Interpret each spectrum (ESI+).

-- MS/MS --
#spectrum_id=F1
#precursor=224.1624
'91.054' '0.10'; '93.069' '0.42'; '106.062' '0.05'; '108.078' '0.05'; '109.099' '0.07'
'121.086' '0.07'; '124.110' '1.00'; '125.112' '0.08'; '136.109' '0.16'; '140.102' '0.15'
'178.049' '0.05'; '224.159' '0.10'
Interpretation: Assigned ions: 136.109 C9H14N+, 124.110 C8H14N+, 93.069 C7H9+, 91.054 C7H7+. Tentatively Tropigline, CC=C(C)C(=O)OC1CC2CCC(C1)N2C (C13H21NO2, [M+H]+). Likely class: Tropane alkaloids. Elutes at 234 s.
Possible structures for C13H21NO2 [M+H]+ (probability): Tropigline, CC=C(C)C(=O)OC1CC2CCC(C1)N2C: 0.57; CC=C(C)C(=O)OC12CCCC(CC1)N2C: 0.05; something else: 0.38

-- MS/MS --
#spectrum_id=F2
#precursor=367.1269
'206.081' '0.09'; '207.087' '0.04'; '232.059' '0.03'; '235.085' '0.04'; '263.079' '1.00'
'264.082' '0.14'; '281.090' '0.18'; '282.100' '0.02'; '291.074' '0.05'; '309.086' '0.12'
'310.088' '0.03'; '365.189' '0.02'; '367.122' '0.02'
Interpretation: Ion C20H19N2O5+, likely [M+H]+ of C20H18N2O5; structure open. Likely class: Harmala alkaloids. Elutes at 308 s.

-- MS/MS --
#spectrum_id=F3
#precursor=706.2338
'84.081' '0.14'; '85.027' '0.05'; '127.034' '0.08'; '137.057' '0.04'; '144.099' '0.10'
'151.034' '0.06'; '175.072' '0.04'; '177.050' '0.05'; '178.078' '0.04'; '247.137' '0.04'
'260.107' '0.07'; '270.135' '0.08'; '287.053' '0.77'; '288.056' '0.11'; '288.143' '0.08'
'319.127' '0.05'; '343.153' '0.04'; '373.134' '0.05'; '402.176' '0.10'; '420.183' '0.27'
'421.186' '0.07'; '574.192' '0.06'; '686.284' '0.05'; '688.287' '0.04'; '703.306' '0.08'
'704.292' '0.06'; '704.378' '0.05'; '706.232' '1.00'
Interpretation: Assigned ions: 420.183 C18H30NO10+, 287.053 C15H11O6+, 84.081 C5H10N+. Ion C33H40NO16+, likely [M+H]+ of C33H39NO16; structure open. Likely class: Flavonoids. Elutes at 229 s.

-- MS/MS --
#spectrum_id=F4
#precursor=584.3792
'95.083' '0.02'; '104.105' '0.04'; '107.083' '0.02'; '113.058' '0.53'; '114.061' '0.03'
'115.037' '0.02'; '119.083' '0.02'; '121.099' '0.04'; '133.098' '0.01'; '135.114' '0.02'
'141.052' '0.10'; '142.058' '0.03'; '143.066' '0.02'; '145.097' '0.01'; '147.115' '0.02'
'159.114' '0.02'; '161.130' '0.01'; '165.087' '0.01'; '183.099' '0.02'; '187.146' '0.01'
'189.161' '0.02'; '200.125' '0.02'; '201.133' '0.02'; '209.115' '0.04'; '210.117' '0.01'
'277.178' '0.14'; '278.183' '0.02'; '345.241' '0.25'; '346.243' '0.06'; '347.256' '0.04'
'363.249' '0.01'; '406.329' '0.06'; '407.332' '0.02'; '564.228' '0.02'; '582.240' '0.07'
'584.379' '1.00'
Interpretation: Low-mass fragments fit 104.105 C5H14NO+. Tentative formulas, best first: C31H54NO9+ 0.17. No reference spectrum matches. Elutes at 284 s.

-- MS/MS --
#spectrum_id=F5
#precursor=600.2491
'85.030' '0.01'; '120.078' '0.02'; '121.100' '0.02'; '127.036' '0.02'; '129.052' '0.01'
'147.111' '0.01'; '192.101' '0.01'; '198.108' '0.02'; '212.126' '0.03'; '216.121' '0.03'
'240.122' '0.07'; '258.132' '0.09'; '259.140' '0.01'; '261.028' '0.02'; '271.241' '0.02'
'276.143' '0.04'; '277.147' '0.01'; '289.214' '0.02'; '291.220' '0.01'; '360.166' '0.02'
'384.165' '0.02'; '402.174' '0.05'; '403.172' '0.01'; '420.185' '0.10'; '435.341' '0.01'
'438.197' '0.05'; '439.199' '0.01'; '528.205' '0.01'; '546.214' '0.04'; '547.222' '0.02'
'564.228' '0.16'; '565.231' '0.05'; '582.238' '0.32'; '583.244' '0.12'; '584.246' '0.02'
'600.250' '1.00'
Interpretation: Losses from the precursor: H2O to 582.238, 2 H2O to 564.228, C6H10O5 to 438.197, C6H12O6 to 420.185. Tentative formulas, best first: C35H39NO6P+ 0.13. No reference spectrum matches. Elutes at 285 s.

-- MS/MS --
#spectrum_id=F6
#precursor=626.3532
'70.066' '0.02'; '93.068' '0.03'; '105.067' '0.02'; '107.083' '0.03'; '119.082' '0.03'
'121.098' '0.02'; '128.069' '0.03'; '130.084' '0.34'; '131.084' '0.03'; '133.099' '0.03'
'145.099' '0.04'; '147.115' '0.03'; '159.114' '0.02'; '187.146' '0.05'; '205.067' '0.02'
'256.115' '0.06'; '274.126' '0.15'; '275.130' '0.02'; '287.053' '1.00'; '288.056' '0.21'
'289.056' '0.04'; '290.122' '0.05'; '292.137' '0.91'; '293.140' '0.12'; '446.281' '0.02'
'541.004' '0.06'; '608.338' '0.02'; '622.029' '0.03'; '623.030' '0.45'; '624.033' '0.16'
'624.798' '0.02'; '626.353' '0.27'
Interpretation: Tentative composition C32H52NO11+. Elutes at 261 s.

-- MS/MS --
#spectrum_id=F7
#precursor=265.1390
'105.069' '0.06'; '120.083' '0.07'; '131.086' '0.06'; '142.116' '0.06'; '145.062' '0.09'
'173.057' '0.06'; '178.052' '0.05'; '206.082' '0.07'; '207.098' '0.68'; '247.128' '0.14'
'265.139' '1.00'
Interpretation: Losses from the precursor: H2O to 247.128. Tentative formulas, best first: C11H25N2OS2+ 0.60. If right, neutral C11H24N2OS2, [M+H]+. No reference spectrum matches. Elutes at 240 s.

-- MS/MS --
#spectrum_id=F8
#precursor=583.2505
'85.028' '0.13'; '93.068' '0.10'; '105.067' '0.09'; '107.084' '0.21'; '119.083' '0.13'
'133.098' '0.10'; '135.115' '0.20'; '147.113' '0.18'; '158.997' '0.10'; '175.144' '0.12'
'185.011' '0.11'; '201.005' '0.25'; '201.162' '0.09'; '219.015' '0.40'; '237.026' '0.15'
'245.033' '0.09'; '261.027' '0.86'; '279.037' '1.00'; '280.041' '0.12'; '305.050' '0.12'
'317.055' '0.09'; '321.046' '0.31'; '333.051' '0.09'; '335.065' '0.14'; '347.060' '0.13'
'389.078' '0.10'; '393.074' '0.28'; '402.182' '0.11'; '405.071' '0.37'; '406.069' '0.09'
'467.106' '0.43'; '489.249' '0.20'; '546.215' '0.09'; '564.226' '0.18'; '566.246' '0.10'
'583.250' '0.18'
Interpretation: Formula: undetermined. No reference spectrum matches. Elutes at 317 s.

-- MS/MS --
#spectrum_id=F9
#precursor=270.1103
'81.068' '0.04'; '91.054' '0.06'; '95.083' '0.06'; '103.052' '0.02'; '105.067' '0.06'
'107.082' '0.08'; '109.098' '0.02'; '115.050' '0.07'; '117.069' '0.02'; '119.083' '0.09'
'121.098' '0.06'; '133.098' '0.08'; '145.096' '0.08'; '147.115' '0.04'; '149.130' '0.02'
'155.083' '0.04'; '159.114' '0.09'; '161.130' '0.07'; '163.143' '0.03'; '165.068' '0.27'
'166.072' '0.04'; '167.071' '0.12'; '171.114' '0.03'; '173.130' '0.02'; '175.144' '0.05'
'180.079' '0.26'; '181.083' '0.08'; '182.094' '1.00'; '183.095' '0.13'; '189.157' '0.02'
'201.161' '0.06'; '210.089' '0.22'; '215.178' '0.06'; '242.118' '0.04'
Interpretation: Losses from the precursor: C2H4O2 to 210.089. Ion C16H16NO3+, likely [M+H]+ of C16H15NO3; structure open. A better scan would help confirm this. Elutes at 297 s.

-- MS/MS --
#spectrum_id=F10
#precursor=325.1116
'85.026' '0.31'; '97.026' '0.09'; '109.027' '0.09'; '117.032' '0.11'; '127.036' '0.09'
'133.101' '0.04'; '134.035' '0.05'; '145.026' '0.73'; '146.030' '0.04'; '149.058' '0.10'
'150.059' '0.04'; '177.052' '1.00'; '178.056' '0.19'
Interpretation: Tentative formulas, best first: C13H17N4O6+ 0.17. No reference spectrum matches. Elutes at 317 s.

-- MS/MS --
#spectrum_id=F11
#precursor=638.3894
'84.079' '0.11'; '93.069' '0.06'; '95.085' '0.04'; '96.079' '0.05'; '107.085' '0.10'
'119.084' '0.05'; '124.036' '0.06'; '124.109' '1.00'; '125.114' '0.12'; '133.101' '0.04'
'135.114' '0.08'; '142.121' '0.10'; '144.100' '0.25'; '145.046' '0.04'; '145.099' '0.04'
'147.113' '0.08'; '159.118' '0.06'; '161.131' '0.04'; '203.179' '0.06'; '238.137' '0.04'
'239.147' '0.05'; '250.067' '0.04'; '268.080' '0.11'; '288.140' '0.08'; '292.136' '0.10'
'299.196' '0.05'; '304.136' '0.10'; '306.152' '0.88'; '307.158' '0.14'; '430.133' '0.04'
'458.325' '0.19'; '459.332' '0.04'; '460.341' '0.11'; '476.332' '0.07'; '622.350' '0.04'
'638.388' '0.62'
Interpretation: Losses from the precursor: C6H12O6 to 458.325. Low-mass fragments fit 93.069 C7H9+, 84.079 C5H10N+. Tentative formulas, best first: C34H56NO10+ 0.24. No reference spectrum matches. Elutes at 260 s.

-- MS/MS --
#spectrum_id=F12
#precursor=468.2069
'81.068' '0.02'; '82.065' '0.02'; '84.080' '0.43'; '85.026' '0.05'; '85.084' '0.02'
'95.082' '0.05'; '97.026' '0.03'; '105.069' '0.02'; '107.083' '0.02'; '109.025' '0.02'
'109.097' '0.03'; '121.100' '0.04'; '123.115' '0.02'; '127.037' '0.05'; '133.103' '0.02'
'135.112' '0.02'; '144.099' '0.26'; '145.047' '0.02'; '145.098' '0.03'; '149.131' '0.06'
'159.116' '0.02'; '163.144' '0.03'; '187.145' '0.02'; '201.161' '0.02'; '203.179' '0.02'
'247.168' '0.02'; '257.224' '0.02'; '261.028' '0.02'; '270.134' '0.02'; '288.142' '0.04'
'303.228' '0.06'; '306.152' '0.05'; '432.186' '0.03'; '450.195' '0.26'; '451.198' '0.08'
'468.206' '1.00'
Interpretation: Losses from the precursor: H2O to 450.195, C6H10O5 to 306.152, C12H20O10 to 144.099. Tentative composition C19H34NO12+. Elutes at 289 s.

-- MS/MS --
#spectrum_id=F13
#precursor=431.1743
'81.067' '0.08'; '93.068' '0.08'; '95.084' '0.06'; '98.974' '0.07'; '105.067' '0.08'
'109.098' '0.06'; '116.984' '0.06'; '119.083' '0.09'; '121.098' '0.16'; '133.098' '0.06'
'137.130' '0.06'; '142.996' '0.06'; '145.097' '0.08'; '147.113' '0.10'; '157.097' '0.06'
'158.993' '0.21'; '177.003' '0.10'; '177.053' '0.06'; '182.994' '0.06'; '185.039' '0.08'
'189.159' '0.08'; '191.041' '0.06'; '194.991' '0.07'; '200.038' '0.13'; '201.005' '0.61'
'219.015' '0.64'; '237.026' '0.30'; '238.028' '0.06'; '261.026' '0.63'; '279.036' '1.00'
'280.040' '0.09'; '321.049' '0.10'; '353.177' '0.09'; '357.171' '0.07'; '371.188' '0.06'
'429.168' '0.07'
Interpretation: Low-mass fragments fit 142.996 C5H3O5+. Formula: undetermined. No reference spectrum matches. Elutes at 276 s.

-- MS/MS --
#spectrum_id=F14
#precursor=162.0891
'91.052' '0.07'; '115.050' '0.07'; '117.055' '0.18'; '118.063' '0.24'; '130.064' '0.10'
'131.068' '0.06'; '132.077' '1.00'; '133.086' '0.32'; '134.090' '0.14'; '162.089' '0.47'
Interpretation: Losses from the precursor: CH2O to 132.077, CH4O to 130.064. Fragment formulas: 130.064 C9H8N+, 118.063 C8H8N+, 91.052 C7H7+. Ion C10H12NO+, likely [M+H]+ of C10H11NO; structure open. Elutes at 287 s.

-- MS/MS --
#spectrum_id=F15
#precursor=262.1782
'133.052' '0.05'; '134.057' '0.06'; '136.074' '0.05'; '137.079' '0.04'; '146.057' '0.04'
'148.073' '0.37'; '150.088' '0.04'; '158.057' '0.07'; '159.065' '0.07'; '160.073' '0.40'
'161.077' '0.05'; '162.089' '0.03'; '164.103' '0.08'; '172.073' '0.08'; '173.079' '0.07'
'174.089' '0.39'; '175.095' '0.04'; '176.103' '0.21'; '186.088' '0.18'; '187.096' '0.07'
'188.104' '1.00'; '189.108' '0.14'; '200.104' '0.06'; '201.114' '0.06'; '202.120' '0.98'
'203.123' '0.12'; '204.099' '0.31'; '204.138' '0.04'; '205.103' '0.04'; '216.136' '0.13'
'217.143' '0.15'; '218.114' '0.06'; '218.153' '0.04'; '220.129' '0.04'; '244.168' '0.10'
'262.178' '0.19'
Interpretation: Losses from the precursor: C2H6O to 216.136. Main product ions: 202.120 C13H16NO+, 188.104 C12H14NO+, 160.073 C10H10NO+. Ion C16H24NO2+, likely [M+H]+ of C16H23NO2; structure open. Elutes at 293 s.

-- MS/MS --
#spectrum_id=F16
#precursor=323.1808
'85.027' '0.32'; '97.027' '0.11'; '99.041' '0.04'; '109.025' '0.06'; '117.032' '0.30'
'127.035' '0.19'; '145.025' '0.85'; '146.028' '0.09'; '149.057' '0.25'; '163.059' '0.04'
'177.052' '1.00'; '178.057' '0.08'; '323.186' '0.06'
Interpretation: Tentative composition C18H27O5+. Elutes at 324 s.

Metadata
Source given for the study: food metagenome
Mass spectrometer: maXis
Sample: food category: food_source_plant; material: paprika_ground; method: C18 reverse phase UHPLC, ESI positive, Bruker maXis impact HD; setting: solid material, frozen; extract: ethanol-water (19:1)
Title: GFOP - Food - Beverage - Data set 1
